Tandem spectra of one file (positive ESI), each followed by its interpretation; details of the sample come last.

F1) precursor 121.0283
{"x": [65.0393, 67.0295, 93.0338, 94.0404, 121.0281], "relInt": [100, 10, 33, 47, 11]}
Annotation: Main product ions: 93.0338 C6H5O+, 65.0393 C5H5+. Ion formula C7H5O2+; adduct and structure open.
Possible structures (probability): Salicylic acid, O=C(O)c1ccccc1O as [M+H-H2O]+: 0.30 | cyclopenta[b]furan-4-one, O=C1C=Cc2occc21 as [M+H]+: 0.09 | 8-oxabicyclo[3.2.1]octa-1(7),3,5-trien-2-one, O=c1ccc2ccc1o2 as [M+H]+: 0.06 | O=C1C=Cc2cocc21 as [M+H]+ (in silico): 0.04 | not listed: 0.51

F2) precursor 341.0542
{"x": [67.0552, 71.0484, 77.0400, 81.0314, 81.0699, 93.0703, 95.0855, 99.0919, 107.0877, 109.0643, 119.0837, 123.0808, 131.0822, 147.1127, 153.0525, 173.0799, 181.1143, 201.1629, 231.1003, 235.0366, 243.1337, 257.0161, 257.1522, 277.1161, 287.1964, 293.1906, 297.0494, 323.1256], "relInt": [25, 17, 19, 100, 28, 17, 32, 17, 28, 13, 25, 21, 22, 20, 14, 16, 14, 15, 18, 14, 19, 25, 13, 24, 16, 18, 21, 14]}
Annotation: Ion formula C17H15ClNaO4+; adduct and structure open. Another ion of the same compound would help confirm this.

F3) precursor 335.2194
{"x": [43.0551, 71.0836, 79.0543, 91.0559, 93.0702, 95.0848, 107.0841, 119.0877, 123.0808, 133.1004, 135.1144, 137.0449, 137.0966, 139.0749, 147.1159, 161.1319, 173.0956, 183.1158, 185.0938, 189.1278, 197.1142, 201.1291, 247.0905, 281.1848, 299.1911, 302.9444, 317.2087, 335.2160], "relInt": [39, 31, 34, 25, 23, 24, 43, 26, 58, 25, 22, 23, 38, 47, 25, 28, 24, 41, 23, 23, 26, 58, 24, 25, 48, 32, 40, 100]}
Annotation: Best ion formula, uncertain: C18H32NaO4+. The call may need more than this one scan.

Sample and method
Organism or sample type: Homo sapiens
Instrument: 6545 Q-TOF LC/MS
Study: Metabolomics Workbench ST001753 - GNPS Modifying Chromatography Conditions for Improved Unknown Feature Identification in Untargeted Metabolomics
